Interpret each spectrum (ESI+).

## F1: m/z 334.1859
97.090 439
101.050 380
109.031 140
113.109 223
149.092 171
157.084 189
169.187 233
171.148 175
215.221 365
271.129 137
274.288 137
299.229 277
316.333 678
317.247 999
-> Best ion formula, uncertain: C15H28NO7+. This scan alone may not settle the call. Observed at 15.5 min.

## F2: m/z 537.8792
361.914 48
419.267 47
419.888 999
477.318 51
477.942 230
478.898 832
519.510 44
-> Reads as inorganic or metal-containing ion. Observed at 15.0 min.

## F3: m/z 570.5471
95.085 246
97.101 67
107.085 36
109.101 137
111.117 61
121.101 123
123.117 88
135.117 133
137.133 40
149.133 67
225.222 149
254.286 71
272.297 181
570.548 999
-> Low-mass fragments fit 149.133 C11H17+, 137.133 C10H17+, 135.117 C10H15+, 123.117 C9H15+, 121.101 C9H13+, 111.117 C8H15+, 109.101 C8H13+, 107.085 C8H11+, 97.101 C7H13+, 95.085 C7H11+. Observed at 15.6 min.

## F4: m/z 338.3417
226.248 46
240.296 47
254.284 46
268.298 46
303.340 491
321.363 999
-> Composition C22H44NO+; not identified further. This scan alone may not settle the call. Much of the strong signal is not assigned to this ion. Observed at 14.0 min.

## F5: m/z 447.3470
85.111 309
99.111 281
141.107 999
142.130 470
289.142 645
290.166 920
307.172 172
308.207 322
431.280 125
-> Best ion formula, uncertain: C28H47O4+. This scan alone may not settle the call. Much of the strong signal is not assigned to this ion. Observed at 15.5 min.

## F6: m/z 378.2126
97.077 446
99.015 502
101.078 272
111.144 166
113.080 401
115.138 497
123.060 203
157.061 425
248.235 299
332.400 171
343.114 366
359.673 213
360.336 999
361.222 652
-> Low-mass fragments fit 157.061 C6H9N2O3+. Observed at 14.5 min.

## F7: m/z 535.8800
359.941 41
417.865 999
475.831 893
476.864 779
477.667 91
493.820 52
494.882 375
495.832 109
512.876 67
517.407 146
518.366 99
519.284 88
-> Reads as inorganic or metal-containing ion. Observed at 14.9 min.

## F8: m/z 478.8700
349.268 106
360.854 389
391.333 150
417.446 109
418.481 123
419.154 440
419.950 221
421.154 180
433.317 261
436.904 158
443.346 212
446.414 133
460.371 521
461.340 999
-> Reads as inorganic or metal-containing ion. This scan alone may not settle the call. Observed at 14.9 min.

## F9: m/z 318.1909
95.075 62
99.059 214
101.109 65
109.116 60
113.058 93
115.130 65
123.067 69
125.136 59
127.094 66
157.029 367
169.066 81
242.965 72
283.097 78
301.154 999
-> Composition C15H28NO6+; not identified further. This scan alone may not settle the call. Observed at 14.1 min.

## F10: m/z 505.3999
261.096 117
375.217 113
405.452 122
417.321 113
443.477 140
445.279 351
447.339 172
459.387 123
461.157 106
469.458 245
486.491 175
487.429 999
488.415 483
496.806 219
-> Best ion formula, uncertain: C30H53N2O4+. This scan alone may not settle the call. Observed at 15.5 min.

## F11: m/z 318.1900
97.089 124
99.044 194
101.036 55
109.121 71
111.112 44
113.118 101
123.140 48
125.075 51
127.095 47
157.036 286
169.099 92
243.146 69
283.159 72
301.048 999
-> Composition C15H28NO6+; not identified further. This scan alone may not settle the call. Observed at 14.7 min.

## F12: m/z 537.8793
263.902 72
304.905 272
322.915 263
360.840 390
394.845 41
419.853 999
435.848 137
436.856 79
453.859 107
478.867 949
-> Reads as inorganic or metal-containing ion. Observed at 15.5 min.

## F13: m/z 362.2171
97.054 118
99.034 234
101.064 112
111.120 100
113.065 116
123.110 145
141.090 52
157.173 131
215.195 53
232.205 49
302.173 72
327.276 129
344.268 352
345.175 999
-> Composition C17H32NO7+; not identified further. This scan alone may not settle the call. Much of the strong signal is not assigned to this ion. Observed at 14.8 min.

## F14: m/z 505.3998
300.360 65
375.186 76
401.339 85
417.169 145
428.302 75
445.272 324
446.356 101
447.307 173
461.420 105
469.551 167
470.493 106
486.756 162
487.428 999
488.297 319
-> Best ion formula, uncertain: C30H53N2O4+. This scan alone may not settle the call. Observed at 15.8 min.

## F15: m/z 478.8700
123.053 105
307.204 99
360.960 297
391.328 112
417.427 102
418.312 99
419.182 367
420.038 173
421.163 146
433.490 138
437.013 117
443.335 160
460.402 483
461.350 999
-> Reads as inorganic or metal-containing ion. This scan alone may not settle the call. Observed at 13.8 min.

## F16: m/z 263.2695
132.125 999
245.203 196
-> Best ion formula, uncertain: C14H35N2O2+. This scan alone may not settle the call. Observed at 14.2 min.

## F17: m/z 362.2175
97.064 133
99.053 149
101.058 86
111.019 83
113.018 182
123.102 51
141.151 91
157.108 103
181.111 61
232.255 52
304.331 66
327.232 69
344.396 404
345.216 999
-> Composition C17H32NO7+; not identified further. This scan alone may not settle the call. Observed at 15.5 min.
Assigned peaks: 97.064 C6H9O+

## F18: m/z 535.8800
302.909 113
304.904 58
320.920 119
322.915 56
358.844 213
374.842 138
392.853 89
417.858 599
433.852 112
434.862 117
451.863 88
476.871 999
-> Reads as inorganic or metal-containing ion. Observed at 15.4 min.

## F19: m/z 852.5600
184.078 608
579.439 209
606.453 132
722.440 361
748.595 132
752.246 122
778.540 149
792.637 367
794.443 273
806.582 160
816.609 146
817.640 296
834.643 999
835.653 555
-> Best ion formula, uncertain: C43H83NO13P+. This ion alone may not settle the call. Observed at 15.2 min.

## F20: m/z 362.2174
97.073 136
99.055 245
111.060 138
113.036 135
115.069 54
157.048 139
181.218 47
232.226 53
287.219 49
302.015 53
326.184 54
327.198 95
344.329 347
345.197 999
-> Composition C17H32NO7+; not identified further. This scan alone may not settle the call. Observed at 13.9 min.

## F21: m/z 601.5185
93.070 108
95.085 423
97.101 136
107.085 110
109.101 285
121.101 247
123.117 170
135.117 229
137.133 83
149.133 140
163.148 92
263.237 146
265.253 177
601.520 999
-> Likely formula C39H70O5 ([M+H-H2O]+, ion C39H69O4+). Observed at 15.3 min.
Assigned peaks: 93.070 C7H9+; 95.085 C7H11+; 97.101 C7H13+; 107.085 C8H11+; 109.101 C8H13+; 121.101 C9H13+; 123.117 C9H15+; 135.117 C10H15+; 137.133 C10H17+; 149.133 C11H17+; 163.148 C12H19+; 263.237 C18H31O+; 265.253 C18H33O+; 601.520 C39H69O4+ (precursor)

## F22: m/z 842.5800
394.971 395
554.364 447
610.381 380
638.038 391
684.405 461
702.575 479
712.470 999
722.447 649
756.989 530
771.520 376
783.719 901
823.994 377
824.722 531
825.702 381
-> Best ion formula, uncertain: C50H76N5O6+. This ion alone may not settle the call. Observed at 14.5 min.

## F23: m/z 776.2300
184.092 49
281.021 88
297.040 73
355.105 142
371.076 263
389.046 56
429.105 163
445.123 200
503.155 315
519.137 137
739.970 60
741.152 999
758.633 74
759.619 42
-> Reads as siloxane background ion. This scan alone may not settle the call. Observed at 14.0 min.

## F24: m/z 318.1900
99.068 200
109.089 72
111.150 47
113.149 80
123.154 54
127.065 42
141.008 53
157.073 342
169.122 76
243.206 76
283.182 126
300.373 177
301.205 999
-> Composition C15H28NO6+; not identified further. This scan alone may not settle the call. Much of the strong signal is not assigned to this ion. Observed at 15.4 min.

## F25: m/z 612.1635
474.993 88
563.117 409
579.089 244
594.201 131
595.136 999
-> Reads as siloxane background ion. This scan alone may not settle the call. Observed at 14.2 min.

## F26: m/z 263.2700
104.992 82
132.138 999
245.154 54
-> Best ion formula, uncertain: C14H35N2O2+. Observed at 14.8 min.
Assigned peaks: 132.138 C7H18NO+ loss of C7H17NO

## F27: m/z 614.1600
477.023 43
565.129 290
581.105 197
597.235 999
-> Reads as siloxane background ion. This scan alone may not settle the call. Observed at 14.3 min.

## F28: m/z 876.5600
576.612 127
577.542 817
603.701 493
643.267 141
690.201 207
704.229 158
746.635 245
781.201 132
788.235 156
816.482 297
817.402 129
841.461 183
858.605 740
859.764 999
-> Best ion formula, uncertain: C45H83NO13P+. This scan alone may not settle the call. Observed at 14.9 min.

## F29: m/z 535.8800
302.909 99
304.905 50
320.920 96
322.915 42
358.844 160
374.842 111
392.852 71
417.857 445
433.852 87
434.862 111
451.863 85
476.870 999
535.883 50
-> Reads as inorganic or metal-containing ion. Observed at 14.0 min.

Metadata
Acquired on: LTQ Velos ETD
Preparation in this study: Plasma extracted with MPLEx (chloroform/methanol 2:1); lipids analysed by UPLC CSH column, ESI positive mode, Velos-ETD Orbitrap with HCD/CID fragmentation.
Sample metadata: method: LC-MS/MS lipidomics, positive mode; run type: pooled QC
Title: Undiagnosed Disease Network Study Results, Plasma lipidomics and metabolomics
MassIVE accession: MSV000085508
